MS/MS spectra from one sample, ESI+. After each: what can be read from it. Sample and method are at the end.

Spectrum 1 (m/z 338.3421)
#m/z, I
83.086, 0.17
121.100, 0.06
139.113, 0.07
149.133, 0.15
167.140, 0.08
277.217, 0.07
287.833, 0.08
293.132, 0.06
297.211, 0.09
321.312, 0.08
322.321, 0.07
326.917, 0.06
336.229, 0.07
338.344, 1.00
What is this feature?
Tentative composition C22H44NO+. It comes off at 11.9 min.

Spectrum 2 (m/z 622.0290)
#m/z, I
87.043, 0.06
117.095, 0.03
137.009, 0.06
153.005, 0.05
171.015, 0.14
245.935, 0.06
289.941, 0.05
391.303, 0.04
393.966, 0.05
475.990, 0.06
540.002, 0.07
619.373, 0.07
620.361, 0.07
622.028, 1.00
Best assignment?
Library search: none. Formula: undetermined. Low-mass fragments fit 87.043 C4H7O2+. It comes off at 11.6 min.

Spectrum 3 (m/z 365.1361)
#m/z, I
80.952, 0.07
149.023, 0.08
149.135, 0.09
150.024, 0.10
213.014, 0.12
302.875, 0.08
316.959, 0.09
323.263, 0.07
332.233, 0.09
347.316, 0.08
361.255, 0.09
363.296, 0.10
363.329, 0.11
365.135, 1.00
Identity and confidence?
Tentative composition C20H22NaO5+. It comes off at 12.0 min.

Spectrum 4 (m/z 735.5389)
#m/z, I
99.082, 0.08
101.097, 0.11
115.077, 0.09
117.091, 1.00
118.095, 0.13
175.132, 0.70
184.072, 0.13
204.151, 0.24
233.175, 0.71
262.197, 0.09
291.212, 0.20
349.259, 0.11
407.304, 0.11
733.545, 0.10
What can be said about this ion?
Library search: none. Formula: undetermined. Low-mass fragments fit 115.077 C6H11O2+, 101.097 C6H13O+. It comes off at 11.8 min.

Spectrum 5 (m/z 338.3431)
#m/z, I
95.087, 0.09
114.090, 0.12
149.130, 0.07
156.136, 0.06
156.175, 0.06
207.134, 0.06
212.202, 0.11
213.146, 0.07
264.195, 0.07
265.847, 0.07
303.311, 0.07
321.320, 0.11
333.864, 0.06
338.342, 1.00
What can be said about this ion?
Tentative composition C22H44NO+. It comes off at 11.9 min.

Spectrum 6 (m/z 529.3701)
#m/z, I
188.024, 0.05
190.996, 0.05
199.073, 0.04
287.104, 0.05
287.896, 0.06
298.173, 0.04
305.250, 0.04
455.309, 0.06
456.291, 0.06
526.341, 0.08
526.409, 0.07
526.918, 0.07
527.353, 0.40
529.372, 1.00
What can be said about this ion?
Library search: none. Formula: undetermined. It comes off at 11.4 min.

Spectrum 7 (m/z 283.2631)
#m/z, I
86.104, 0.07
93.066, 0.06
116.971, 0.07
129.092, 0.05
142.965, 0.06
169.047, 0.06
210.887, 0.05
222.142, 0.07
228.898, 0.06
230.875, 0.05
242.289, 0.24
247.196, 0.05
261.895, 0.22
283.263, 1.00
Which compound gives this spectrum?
Tentative composition C18H35O2+. It comes off at 11.8 min.

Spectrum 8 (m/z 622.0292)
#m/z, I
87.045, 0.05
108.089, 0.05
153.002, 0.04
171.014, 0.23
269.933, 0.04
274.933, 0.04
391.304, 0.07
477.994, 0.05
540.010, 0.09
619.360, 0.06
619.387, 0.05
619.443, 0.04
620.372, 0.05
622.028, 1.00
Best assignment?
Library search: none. Formula: undetermined. Low-mass fragments fit 87.045 C4H7O2+. It comes off at 11.6 min.

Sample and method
MS platform: maXis
Run type: blank
Study: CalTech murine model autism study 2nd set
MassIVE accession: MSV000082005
